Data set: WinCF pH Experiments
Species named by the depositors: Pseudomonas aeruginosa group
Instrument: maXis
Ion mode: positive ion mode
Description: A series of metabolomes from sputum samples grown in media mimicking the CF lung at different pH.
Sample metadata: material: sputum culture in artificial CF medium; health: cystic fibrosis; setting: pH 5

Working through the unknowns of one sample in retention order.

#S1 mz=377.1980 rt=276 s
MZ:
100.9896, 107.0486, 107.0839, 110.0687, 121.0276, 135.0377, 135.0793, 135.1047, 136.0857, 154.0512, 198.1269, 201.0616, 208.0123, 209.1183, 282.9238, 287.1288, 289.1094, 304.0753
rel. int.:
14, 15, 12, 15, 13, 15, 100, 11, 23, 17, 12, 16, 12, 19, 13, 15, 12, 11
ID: [M+H]+ of C21H28O6, probably Bisphenol A bis(2,3-dihydroxypropyl) ether, CC(C)(c1ccc(OCC(O)CO)cc1)c1ccc(OCC(O)CO)cc1.

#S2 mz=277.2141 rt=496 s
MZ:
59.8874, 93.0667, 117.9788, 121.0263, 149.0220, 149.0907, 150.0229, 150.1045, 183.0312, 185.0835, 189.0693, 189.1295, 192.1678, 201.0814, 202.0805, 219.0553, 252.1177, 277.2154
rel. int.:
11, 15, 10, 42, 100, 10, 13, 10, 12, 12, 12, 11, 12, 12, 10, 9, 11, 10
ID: Tentative composition C18H29O2+. This scan alone may not settle the call. Some main peaks are unassigned, so the spectrum may be mixed.

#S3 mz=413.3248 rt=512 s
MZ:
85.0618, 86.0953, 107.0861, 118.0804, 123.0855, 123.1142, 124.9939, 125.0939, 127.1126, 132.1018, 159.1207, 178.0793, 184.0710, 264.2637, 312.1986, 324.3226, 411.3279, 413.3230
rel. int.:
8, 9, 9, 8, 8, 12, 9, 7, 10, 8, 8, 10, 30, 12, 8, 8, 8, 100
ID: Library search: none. No formula scored well. Fragments with one fitting formula: 127.1126 C8H15O+, 107.0861 C8H11+, 86.0953 C5H12N+.

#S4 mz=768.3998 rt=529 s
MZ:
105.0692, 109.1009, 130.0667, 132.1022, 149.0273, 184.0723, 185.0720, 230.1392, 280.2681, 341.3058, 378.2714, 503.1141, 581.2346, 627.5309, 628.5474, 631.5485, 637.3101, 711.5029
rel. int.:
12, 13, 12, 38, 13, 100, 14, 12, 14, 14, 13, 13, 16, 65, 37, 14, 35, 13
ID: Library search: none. No formula scored well. Fragments with one fitting formula: 132.1022 C6H14NO2+, 109.1009 C8H13+, 105.0692 C8H9+.

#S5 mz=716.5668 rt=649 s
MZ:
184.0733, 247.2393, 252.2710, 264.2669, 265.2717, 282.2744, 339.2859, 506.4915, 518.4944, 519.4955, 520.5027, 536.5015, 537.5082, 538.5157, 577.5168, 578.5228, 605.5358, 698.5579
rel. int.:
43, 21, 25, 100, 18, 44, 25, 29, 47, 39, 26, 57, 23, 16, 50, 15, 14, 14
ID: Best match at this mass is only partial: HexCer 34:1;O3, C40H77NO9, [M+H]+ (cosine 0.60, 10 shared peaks). No formula scored well. Neutral losses: H2O to 698.5579, C6H12O6 to 536.5015.

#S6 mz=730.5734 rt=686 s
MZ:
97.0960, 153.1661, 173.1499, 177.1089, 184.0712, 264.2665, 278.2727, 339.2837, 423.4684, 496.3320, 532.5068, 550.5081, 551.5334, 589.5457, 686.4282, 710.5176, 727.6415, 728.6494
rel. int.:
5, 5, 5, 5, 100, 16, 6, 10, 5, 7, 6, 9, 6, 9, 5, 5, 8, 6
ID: Ion formula C41H81NO7P+; adduct and structure open.

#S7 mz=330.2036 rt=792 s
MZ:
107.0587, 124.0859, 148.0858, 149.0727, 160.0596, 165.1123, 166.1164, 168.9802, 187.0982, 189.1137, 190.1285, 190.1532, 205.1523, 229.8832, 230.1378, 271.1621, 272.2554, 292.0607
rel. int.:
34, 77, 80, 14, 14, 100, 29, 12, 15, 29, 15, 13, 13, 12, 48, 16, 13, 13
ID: Tentative composition C16H24N7O+. (p = 0.54).
Peaks: 124.0859 C6H10N3+; 148.0858 C8H10N3+; 165.1123 C8H13N4+; 187.0982 C10H11N4+; 189.1137 C10H13N4+
